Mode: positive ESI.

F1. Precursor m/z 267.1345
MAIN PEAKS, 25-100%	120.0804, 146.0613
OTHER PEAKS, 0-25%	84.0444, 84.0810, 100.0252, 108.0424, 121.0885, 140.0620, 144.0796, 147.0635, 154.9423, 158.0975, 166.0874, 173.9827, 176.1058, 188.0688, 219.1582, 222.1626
Tentatively H-Thr-Phe-OH, CC(O)C(N)C(=O)NC(Cc1ccccc1)C(=O)O or a related isomer (C13H18N2O4, [M+H]+). Class: Carboxylic acids and derivatives. Retention time: 2.1 min.
Fragment ions: m/z 84.0444 C4H6NO+ | m/z 84.0810 C5H10N+ | m/z 120.0804 C8H10N+ | m/z 121.0885 C8H11N+• | m/z 176.1058 C11H14NO+ loss of C2H5NO3

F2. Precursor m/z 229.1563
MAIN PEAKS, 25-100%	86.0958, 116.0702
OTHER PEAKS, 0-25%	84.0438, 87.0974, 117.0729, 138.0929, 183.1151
Likely formula C11H20N2O3 ([M+H]+, ion C11H21N2O3+). Class: Carboxylic acids and derivatives. Retention time: 2.1 min.
Fragment ions: m/z 84.0438 C4H6NO+ | m/z 86.0958 C5H12N+ | m/z 116.0702 C5H10NO2+
Chance of each structure for C11H20N2O3 [M+H]+: H-Ile-Pro-OH, CCC(C)C(N)C(=O)N1CCCC1C(=O)O, p=5% | Leucylproline, CC(C)CC(N)C(=O)N1CCCC1C(=O)O, p=5% | other, p=90%

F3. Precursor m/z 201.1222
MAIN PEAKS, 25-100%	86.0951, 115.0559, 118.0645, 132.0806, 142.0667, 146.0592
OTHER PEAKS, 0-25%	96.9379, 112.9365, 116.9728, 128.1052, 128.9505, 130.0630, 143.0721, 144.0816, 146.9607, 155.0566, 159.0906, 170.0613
Tentative composition C9H17N2O3+. This scan alone may not settle the call. Much of the strong signal is not assigned to this ion. Retention time: 2.1 min.

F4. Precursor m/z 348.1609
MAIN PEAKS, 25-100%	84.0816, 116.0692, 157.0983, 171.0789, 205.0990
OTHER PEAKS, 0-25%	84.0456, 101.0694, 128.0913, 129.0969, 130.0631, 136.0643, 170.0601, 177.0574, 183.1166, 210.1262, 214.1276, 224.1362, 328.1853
Tentative composition C14H26N3O5S+. This scan alone may not settle the call. Retention time: 2.2 min.

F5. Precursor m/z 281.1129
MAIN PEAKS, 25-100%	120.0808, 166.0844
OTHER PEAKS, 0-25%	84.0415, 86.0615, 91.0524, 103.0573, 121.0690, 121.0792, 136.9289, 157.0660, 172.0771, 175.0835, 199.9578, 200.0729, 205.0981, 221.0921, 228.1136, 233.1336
Tentatively Asp-Phe, NC(CC(=O)O)C(=O)NC(Cc1ccccc1)C(=O)O or a related isomer (C13H16N2O5, [M+H]+). Class: Carboxylic acids and derivatives. Retention time: 2.2 min.
Fragment ions: m/z 120.0808 C8H10N+ | m/z 205.0981 C11H13N2O2+ loss of C2H4O3 | m/z 221.0921 C11H13N2O3+ loss of C2H4O2
Chance of each structure for C13H16N2O5 [M+H]+: Asp-Phe, NC(CC(=O)O)C(=O)NC(Cc1ccccc1)C(=O)O, p=56% | H-phe-asp-oh, NC(Cc1ccccc1)C(=O)NC(CC(=O)O)C(=O)O, p=11% | other, p=33%

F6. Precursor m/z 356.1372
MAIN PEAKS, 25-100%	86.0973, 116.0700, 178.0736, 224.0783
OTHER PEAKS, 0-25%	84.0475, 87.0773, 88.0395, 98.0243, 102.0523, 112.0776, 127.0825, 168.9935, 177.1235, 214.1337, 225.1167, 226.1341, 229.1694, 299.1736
By mass alone: 116.0700 C5H10NO2+, 98.0243 C4H4NO2+, 88.0395 C3H6NO2+, 86.0973 C5H12N+. Formula: undetermined. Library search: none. Retention time: 2.2 min.

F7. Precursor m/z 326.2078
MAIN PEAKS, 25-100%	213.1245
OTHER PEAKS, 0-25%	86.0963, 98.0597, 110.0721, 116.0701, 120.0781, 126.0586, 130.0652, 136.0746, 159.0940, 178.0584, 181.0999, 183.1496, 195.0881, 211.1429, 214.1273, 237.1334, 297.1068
Tentatively Ile-Pro-Pro, CCC(C)C(N)C(=O)N1CCCC1C(=O)N1CCCC1C(=O)O or a related isomer (C16H27N3O4, [M+H]+). Class: Polypeptides. Retention time: 2.2 min.
Fragment ions: m/z 86.0963 C5H12N+ | m/z 98.0597 C5H8NO+ | m/z 110.0721 C5H8N3+ | m/z 116.0701 C5H10NO2+ | m/z 130.0652 C9H8N+ | m/z 136.0746 C8H10NO+ | m/z 181.0999 C14H13+ | m/z 183.1496 C10H19N2O+ | m/z 195.0881 C10H13NO3+• | m/z 211.1429 C11H19N2O2+ | m/z 213.1245 C10H17N2O3+
Chance of each structure for C16H27N3O4 [M+H]+: Leu-Pro-Pro, CC(C)CC(N)C(=O)N1CCCC1C(=O)N1CCCC1C(=O)O, p=30% | Ile-Pro-Pro, CCC(C)C(N)C(=O)N1CCCC1C(=O)N1CCCC1C(=O)O, p=30% | other, p=40%

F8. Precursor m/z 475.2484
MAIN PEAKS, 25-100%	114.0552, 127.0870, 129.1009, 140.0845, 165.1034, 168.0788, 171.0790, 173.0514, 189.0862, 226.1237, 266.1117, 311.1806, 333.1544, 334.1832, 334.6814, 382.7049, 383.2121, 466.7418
By mass alone: 127.0870 C6H11N2O+, 114.0552 C5H8NO2+. Formula: undetermined. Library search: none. Retention time: 2.2 min.

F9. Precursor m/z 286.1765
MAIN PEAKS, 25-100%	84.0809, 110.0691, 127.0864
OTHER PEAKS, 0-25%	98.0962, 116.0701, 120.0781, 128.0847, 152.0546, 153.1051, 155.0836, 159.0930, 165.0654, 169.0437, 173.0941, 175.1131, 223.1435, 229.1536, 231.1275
Tentative composition C13H24N3O4+. Retention time: 2.2 min.
Fragment ions: m/z 84.0809 C5H10N+ | m/z 98.0962 C6H12N+ | m/z 116.0701 C5H10NO2+ | m/z 127.0864 C6H11N2O+ | m/z 173.0941 C10H11N3+• | m/z 223.1435 C12H19N2O2+ loss of CH5NO2 | m/z 229.1536 C11H21N2O3+ loss of C2H3NO
Chance of each structure for C13H23N3O4 [M+H]+: Gly-Pro-Leu, CC(C)CC(NC(=O)C1CCCN1C(=O)CN)C(=O)O, p=19% | Gly-Pro-Ile, CCC(C)C(NC(=O)C1CCCN1C(=O)CN)C(=O)O, p=3% | other, p=78%

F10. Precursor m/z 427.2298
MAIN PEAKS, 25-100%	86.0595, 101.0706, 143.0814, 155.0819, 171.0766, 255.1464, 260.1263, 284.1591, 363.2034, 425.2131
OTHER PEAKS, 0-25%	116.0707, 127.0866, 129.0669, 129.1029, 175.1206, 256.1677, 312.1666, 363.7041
By mass alone: 143.0814 C6H11N2O2+, 129.1029 C6H13N2O+, 116.0707 C5H10NO2+, 101.0706 C4H9N2O+, 86.0595 C4H8NO+. Formula: undetermined. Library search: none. Retention time: 2.3 min.

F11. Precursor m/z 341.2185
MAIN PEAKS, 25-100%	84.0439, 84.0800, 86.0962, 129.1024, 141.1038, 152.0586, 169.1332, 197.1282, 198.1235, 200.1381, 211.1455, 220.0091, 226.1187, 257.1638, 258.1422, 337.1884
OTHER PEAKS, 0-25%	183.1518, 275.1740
Likely formula C16H28N4O4 ([M+H]+, ion C16H29N4O4+). Retention time: 2.3 min.
Fragment ions: m/z 84.0439 C4H6NO+ | m/z 84.0800 C5H10N+ | m/z 86.0962 C5H12N+ | m/z 129.1024 C6H13N2O+ | m/z 152.0586 C7H8N2O2+• | m/z 169.1332 C9H17N2O+ | m/z 197.1282 C10H17N2O2+ | m/z 198.1235 C9H16N3O2+ | m/z 200.1381 C9H18N3O2+ | m/z 226.1187 C10H16N3O3+

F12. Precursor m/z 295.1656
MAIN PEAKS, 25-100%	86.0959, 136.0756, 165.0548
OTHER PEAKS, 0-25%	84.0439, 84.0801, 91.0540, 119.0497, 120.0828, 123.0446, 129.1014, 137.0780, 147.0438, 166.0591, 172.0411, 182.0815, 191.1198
Tentatively H-Leu-Tyr-OH, CC(C)CC(N)C(=O)NC(Cc1ccc(O)cc1)C(=O)O or a related isomer (C15H22N2O4, [M+H]+). Class: Carboxylic acids and derivatives. Retention time: 2.3 min.
Fragment ions: m/z 84.0439 C4H6NO+ | m/z 84.0801 C5H10N+ | m/z 86.0959 C5H12N+ | m/z 91.0540 C7H7+ | m/z 119.0497 C8H7O+ | m/z 123.0446 C7H7O2+ | m/z 129.1014 C6H13N2O+ | m/z 136.0756 C8H10NO+ | m/z 147.0438 C9H7O2+ | m/z 165.0548 C9H9O3+ | m/z 182.0815 C9H12NO3+
Chance of each structure for C15H22N2O4 [M+H]+: H-Leu-Tyr-OH, CC(C)CC(N)C(=O)NC(Cc1ccc(O)cc1)C(=O)O, p=57% | Ile-Tyr, CCC(C)C(N)C(=O)NC(Cc1ccc(O)cc1)C(=O)O, p=9% | other, p=34%

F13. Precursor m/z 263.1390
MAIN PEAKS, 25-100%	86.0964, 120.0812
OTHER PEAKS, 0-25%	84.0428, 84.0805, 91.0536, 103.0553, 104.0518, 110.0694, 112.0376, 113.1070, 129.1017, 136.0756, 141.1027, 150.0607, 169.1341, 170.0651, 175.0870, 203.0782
Likely formula C14H18N2O3 ([M+H]+, ion C14H19N2O3+). Class: Carboxylic acids and derivatives. Retention time: 2.3 min.
Fragment ions: m/z 84.0805 C5H10N+ | m/z 86.0964 C5H12N+ | m/z 91.0536 C7H7+ | m/z 113.1070 C6H13N2+ | m/z 120.0812 C8H10N+ | m/z 129.1017 C6H13N2O+ | m/z 136.0756 C8H10NO+ | m/z 141.1027 C7H13N2O+ | m/z 175.0870 C10H11N2O+ loss of C4H8O2
Chance of each structure for C14H18N2O3 [M+H]+: Prolylyphenylalanine, O=C(O)C(Cc1ccccc1)NC(=O)C1CCCN1, p=25% | other, p=75%

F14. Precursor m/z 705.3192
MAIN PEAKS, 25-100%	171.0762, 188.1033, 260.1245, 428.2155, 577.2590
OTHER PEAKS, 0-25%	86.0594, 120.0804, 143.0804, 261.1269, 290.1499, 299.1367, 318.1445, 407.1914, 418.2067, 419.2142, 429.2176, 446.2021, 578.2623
Likely formula C31H44N8O11 ([M+H]+, ion C31H45N8O11+). Retention time: 2.4 min.
Fragment ions: m/z 86.0594 C4H8NO+ | m/z 120.0804 C8H10N+ | m/z 171.0762 C7H11N2O3+ | m/z 188.1033 C7H14N3O3+ | m/z 290.1499 C15H20N3O3+

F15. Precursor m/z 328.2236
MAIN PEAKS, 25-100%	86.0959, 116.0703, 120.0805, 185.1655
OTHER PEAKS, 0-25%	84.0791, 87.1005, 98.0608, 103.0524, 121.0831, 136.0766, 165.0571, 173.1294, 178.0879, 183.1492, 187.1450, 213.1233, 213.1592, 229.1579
Tentatively Ile-Val-Pro, CCC(C)C(N)C(=O)NC(C(=O)N1CCCC1C(=O)O)C(C)C or a related isomer (C16H29N3O4, [M+H]+). Class: Carboxylic acids and derivatives. Retention time: 2.4 min.
Fragment ions: m/z 86.0959 C5H12N+ | m/z 98.0608 C5H8NO+ | m/z 116.0703 C5H10NO2+ | m/z 120.0805 C8H10N+ | m/z 136.0766 C8H10NO+ | m/z 173.1294 C8H17N2O2+ | m/z 183.1492 C10H19N2O+ | m/z 185.1655 C10H21N2O+ | m/z 187.1450 C9H19N2O2+ | m/z 213.1233 C10H17N2O3+ | m/z 213.1592 C11H21N2O2+
Chance of each structure for C16H29N3O4 [M+H]+: Leu-Val-Pro, CC(C)CC(N)C(=O)NC(C(=O)N1CCCC1C(=O)O)C(C)C, p=7% | Val-Leu-Pro, CC(C)CC(NC(=O)C(N)C(C)C)C(=O)N1CCCC1C(=O)O, p=5% | Ile-Val-Pro, CCC(C)C(N)C(=O)NC(C(=O)N1CCCC1C(=O)O)C(C)C, p=4% | other, p=84%

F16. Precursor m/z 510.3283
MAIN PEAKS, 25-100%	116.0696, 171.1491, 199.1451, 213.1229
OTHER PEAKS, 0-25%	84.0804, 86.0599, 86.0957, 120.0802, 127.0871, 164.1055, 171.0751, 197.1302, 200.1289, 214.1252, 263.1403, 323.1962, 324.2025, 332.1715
By mass alone: 120.0802 C8H10N+, 116.0696 C5H10NO2+, 86.0957 C5H12N+. Formula: undetermined. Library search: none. Retention time: 2.4 min.

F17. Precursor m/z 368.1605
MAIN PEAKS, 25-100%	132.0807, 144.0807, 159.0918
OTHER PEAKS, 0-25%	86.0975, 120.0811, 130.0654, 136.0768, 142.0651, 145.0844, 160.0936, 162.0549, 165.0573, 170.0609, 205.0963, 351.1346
Tentatively Tryptophyltyrosine, NC(Cc1c[nH]c2ccccc12)C(=O)NC(Cc1ccc(O)cc1)C(=O)O or a related isomer (C20H21N3O4, [M+H]+). Class: Carboxylic acids and derivatives. Retention time: 2.5 min.
Fragment ions: m/z 130.0654 C9H8N+ | m/z 132.0807 C9H10N+ | m/z 142.0651 C10H8N+ | m/z 144.0807 C10H10N+ | m/z 159.0918 C10H11N2+ | m/z 162.0549 C9H8NO2+ | m/z 170.0609 C11H8NO+ | m/z 351.1346 C20H19N2O4+ loss of NH3
Chance of each structure for C20H21N3O4 [M+H]+: Tryptophyltyrosine, NC(Cc1c[nH]c2ccccc12)C(=O)NC(Cc1ccc(O)cc1)C(=O)O, p=70% | YW dipeptide, NC(Cc1ccc(O)cc1)C(=O)NC(Cc1c[nH]c2ccccc12)C(=O)O, p=4% | other, p=26%

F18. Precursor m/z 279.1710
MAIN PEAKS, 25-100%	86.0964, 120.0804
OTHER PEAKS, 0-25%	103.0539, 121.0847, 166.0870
Tentatively H-Phe-Leu-OH, CC(C)CC(NC(=O)C(N)Cc1ccccc1)C(=O)O or a related isomer (C15H22N2O3, [M+H]+). Class: Carboxylic acids and derivatives. Retention time: 2.5 min.
Fragment ions: m/z 86.0964 C5H12N+ | m/z 103.0539 C8H7+ | m/z 120.0804 C8H10N+

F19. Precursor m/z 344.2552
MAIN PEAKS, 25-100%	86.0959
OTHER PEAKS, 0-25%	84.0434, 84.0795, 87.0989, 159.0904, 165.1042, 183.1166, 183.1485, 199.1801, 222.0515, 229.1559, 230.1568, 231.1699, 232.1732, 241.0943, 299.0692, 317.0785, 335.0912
Likely formula C17H33N3O4 ([M+H]+, ion C17H34N3O4+). Retention time: 2.6 min.
Fragment ions: m/z 84.0434 C4H6NO+ | m/z 86.0959 C5H12N+ | m/z 183.1485 C10H19N2O+ | m/z 199.1801 C11H23N2O+ | m/z 229.1559 C11H21N2O3+ | m/z 231.1699 C11H23N2O3+
Chance of each structure for C17H33N3O4 [M+H]+: Leu-Leu-Val, CC(C)CC(N)C(=O)NC(CC(C)C)C(=O)NC(C(=O)O)C(C)C, p=8% | Ile-Leu-Val, CCC(C)C(N)C(=O)NC(CC(C)C)C(=O)NC(C(=O)O)C(C)C, p=4% | other, p=88%

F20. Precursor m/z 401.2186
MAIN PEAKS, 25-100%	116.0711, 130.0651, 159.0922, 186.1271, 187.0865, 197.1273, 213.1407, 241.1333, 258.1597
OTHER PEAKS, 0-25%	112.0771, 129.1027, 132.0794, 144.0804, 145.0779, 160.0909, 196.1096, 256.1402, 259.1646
Likely CC(C)C(NC(=O)C(N)Cc1c[nH]c2ccccc12)C(=O)N1CCCC1C(=O)O or a close isomer (C21H28N4O4, [M+H]+). Class: Carboxylic acids and derivatives. Retention time: 2.6 min.
Fragment ions: m/z 116.0711 C5H10NO2+ | m/z 129.1027 C6H13N2O+ | m/z 130.0651 C9H8N+ | m/z 144.0804 C10H10N+ | m/z 159.0922 C10H11N2+ | m/z 186.1271 C13H16N+ | m/z 187.0865 C11H11N2O+ | m/z 196.1096 C11H16O3+• | m/z 197.1273 C10H17N2O2+ | m/z 241.1333 C15H17N2O+ | m/z 256.1402 C12H20N2O4+• | m/z 258.1597 C15H20N3O+
Chance of each structure for C21H28N4O4 [M+H]+: CC(C)C(NC(=O)C(N)Cc1c[nH]c2ccccc12)C(=O)N1CCCC1C(=O)O, p=70% | other, p=30%

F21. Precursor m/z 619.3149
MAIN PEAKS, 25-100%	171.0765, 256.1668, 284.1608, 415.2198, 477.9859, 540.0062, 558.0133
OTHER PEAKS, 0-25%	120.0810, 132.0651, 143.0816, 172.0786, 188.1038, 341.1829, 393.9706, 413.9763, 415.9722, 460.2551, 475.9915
By mass alone: 132.0651 C5H10NO3+, 120.0810 C8H10N+. Formula: undetermined. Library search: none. Retention time: 2.6 min.

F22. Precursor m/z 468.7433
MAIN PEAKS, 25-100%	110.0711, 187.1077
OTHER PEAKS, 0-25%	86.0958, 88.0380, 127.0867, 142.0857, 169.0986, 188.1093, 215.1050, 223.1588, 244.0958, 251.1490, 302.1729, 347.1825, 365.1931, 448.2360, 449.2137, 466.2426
By mass alone: 127.0867 C6H11N2O+, 86.0958 C5H12N+. Formula: undetermined. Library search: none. Retention time: 2.6 min.

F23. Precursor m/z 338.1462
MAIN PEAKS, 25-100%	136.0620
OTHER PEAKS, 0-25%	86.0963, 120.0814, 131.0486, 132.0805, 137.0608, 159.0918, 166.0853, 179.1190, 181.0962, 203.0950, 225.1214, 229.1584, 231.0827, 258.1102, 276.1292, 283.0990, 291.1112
Likely formula C14H19N5O5 ([M+H]+, ion C14H20N5O5+). Retention time: 2.6 min.
Fragment ions: m/z 86.0963 C5H12N+ | m/z 120.0814 C8H10N+ | m/z 132.0805 C9H10N+ | m/z 136.0620 C5H6N5+ | m/z 159.0918 C10H11N2+ | m/z 166.0853 C9H12NO2+ | m/z 181.0962 C9H13N2O2+ | m/z 203.0950 C12H13NO2+•
Chance of each structure for C14H19N5O5 [M+H]+: CCCC(=O)OC1C(O)C(CO)OC1n1cnc2c(N)ncnc21, p=14% | CCOC(=O)CCC1OC(n2cnc3c(N)ncnc32)C(O)C1O, p=10% | CCCC(=O)OCC1OC(n2cnc3c(N)ncnc32)C(O)C1O, p=9% | Nc1ncnc2c1ncn2C1OC(CCCCC(=O)O)C(O)C1O, p=5% | CC(C)C(=O)OC1C(CO)OC(n2cnc3c(N)ncnc32)C1O, p=5% | other, p=57%

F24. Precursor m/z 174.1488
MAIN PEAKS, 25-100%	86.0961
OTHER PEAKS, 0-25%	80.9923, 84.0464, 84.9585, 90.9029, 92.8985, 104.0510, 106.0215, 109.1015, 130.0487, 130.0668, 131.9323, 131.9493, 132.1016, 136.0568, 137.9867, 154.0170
Likely formula C9H19NO2 ([M+H]+, ion C9H20NO2+). This scan alone may not settle the call. Retention time: 2.6 min.
Fragment ions: m/z 86.0961 C5H12N+ loss of C4H8O2 | m/z 109.1015 C8H13+ loss of CH7NO2 | m/z 132.1016 C6H14NO2+ loss of C3H6

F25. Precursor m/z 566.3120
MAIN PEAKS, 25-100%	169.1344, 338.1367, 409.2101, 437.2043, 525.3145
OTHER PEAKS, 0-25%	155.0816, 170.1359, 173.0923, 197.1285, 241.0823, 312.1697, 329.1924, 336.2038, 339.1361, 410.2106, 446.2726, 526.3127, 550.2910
By mass alone: 169.1344 C9H17N2O+. Formula: undetermined. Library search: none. Retention time: 2.6 min.

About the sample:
Organism: Bacteroides dorei
Mass spectrometer: maXis
Run details: extract: methanol; medium: fecal culture medium with bile salts; material: bacterial culture; method: polar C18 reverse phase, positive ESI, maXis Q-ToF; time: 72 h anaerobic incubation; strain: Bacteroides dorei CL02T00C15
Study: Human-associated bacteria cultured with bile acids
